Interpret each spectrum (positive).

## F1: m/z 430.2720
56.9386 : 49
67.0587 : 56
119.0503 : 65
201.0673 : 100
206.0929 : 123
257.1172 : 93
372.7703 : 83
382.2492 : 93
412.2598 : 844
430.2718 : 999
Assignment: Best ion formula, uncertain: C24H36N3O4+. This scan alone may not settle the call. It comes off at 3270 s.

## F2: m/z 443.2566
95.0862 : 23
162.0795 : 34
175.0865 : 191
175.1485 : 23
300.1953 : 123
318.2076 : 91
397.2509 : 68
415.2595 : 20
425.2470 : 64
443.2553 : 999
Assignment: Ion formula C25H35N2O5+; adduct and structure open. This scan alone may not settle the call. It comes off at 3253 s.
Annotated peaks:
- 95.0862 C7H11+
- 162.0795 C9H10N2O+•
- 175.1485 C13H19+
- 318.2076 C19H28NO3+
- 397.2509 C24H33N2O3+ (CH2O2 lost)
- 425.2470 C25H33N2O4+ (H2O lost)
- 443.2553 C25H35N2O5+ precursor

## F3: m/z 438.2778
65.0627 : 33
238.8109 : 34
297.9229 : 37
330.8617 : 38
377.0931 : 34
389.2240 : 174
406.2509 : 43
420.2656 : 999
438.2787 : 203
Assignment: Best ion formula, uncertain: C25H41ClNO3+. It comes off at 3259 s.

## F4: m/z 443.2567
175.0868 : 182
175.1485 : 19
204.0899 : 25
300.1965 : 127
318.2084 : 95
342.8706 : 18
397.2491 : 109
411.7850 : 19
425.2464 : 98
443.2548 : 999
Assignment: Ion formula C25H35N2O5+; adduct and structure open. This scan alone may not settle the call. It comes off at 3256 s.
Annotated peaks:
- 175.0868 C10H11N2O+
- 175.1485 C13H19+
- 204.0899 C11H12N2O2+•
- 300.1965 C19H26NO2+
- 318.2084 C19H28NO3+
- 425.2464 C25H33N2O4+ (H2O lost)
- 443.2548 C25H35N2O5+ precursor

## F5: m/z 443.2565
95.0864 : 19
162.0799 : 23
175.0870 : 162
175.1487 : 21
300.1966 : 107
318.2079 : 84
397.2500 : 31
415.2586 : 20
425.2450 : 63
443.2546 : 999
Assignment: Ion formula C25H35N2O5+; adduct and structure open. This scan alone may not settle the call. It comes off at 3251 s.
Annotated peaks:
- 95.0864 C7H11+
- 162.0799 C9H10N2O+•
- 175.0870 C10H11N2O+
- 175.1487 C13H19+
- 300.1966 C19H26NO2+
- 318.2079 C19H28NO3+
- 397.2500 C24H33N2O3+ (CH2O2 lost)
- 425.2450 C25H33N2O4+ (H2O lost)
- 443.2546 C25H35N2O5+ precursor

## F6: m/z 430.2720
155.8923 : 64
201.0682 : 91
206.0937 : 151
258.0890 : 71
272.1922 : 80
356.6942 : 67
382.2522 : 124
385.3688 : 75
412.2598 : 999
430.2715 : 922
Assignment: Best ion formula, uncertain: C24H36N3O4+. This scan alone may not settle the call. It comes off at 3268 s.

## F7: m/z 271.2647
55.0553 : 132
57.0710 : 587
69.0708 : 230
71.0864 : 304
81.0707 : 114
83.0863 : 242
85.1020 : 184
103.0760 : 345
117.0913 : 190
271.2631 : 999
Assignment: Fragments with one fitting formula: 103.0760 C5H11O2+, 85.1020 C6H13+, 83.0863 C6H11+, 71.0864 C5H11+, 69.0708 C5H9+. It comes off at 3258 s.

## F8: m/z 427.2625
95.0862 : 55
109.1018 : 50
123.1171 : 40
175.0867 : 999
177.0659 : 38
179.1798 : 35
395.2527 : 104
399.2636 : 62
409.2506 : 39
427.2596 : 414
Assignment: Best ion formula, uncertain: C25H35N2O4+. This scan alone may not settle the call. It comes off at 3254 s.
Possible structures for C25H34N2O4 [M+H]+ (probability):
- CCCCCCCCCCCC1=C(O)C(=O)C=C(Nc2ccc(NC(C)=O)cc2)C1=O 0.26
- other 0.74
Annotated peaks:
- 95.0862 C7H11+
- 109.1018 C8H13+
- 175.0867 C10H11N2O+
- 427.2596 C25H35N2O4+ precursor

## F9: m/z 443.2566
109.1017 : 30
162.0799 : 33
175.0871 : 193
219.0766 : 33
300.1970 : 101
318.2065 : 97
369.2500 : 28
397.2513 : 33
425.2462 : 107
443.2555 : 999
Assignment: Ion formula C25H35N2O5+; adduct and structure open. This scan alone may not settle the call. It comes off at 3257 s.
Annotated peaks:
- 109.1017 C8H13+
- 162.0799 C9H10N2O+•
- 175.0871 C10H11N2O+
- 300.1970 C19H26NO2+
- 397.2513 C24H33N2O3+ (CH2O2 lost)
- 425.2462 C25H33N2O4+ (H2O lost)
- 443.2555 C25H35N2O5+ precursor

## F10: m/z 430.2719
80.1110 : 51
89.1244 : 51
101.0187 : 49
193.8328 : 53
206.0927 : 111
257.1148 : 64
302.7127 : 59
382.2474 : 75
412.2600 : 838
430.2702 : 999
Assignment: Best ion formula, uncertain: C24H36N3O4+. This scan alone may not settle the call. It comes off at 3271 s.

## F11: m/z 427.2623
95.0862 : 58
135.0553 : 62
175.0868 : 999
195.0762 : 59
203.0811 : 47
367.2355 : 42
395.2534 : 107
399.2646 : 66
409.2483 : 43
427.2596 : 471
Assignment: Best ion formula, uncertain: C25H35N2O4+. This scan alone may not settle the call. It comes off at 3261 s.
Possible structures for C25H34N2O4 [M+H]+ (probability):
- CCCCCCCCCCCC1=C(O)C(=O)C=C(Nc2ccc(NC(C)=O)cc2)C1=O 0.22
- other 0.78
Annotated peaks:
- 95.0862 C7H11+
- 135.0553 C7H7N2O+
- 175.0868 C10H11N2O+
- 427.2596 C25H35N2O4+ precursor

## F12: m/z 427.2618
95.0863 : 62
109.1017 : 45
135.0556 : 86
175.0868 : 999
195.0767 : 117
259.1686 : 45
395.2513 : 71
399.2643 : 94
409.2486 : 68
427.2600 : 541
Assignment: Best ion formula, uncertain: C25H35N2O4+. This scan alone may not settle the call. It comes off at 3271 s.
Possible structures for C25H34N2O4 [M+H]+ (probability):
- CCCCCCCCCCCC1=C(O)C(=O)C=C(Nc2ccc(NC(C)=O)cc2)C1=O 0.22
- other 0.78
Annotated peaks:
- 95.0863 C7H11+
- 109.1017 C8H13+
- 135.0556 C7H7N2O+
- 175.0868 C10H11N2O+
- 195.0767 C9H11N2O3+
- 427.2600 C25H35N2O4+ precursor

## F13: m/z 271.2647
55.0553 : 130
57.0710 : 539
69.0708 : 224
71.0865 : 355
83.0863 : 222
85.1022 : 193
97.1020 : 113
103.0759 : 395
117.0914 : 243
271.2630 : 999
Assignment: Fragments with one fitting formula: 117.0914 C6H13O2+, 103.0759 C5H11O2+, 97.1020 C7H13+, 85.1022 C6H13+, 83.0863 C6H11+, 71.0865 C5H11+, 69.0708 C5H9+. It comes off at 3257 s.

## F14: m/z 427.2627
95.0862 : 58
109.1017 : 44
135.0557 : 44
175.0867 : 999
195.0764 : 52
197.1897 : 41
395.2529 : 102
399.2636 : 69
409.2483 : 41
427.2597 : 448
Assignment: Best ion formula, uncertain: C25H35N2O4+. This scan alone may not settle the call. It comes off at 3258 s.
Possible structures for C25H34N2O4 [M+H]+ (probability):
- CCCCCCCCCCCC1=C(O)C(=O)C=C(Nc2ccc(NC(C)=O)cc2)C1=O 0.22
- other 0.78
Annotated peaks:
- 95.0862 C7H11+
- 109.1017 C8H13+
- 135.0557 C7H7N2O+
- 175.0867 C10H11N2O+
- 427.2597 C25H35N2O4+ precursor

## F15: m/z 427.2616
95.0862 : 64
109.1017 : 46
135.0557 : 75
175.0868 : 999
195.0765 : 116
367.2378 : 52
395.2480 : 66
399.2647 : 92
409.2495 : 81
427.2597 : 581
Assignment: Best ion formula, uncertain: C25H35N2O4+. This scan alone may not settle the call. It comes off at 3272 s.
Possible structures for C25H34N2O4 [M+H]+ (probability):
- CCCCCCCCCCCC1=C(O)C(=O)C=C(Nc2ccc(NC(C)=O)cc2)C1=O 0.22
- other 0.78
Annotated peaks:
- 95.0862 C7H11+
- 109.1017 C8H13+
- 135.0557 C7H7N2O+
- 175.0868 C10H11N2O+
- 409.2495 C25H33N2O3+ (H2O lost)
- 427.2597 C25H35N2O4+ precursor

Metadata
Species: Streptomyces coelicolor
Mass spectrometer: Diones UltiMate 3000
Preparation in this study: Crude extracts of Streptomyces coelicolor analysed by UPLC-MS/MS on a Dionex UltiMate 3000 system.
Study design: UPLC-MS/MS of crude extracts from Streptomyces coelicolor strains, apparently including mutants named actAB, soxR and 511, 145.
Study: Streptomyces data August 2019
Accession: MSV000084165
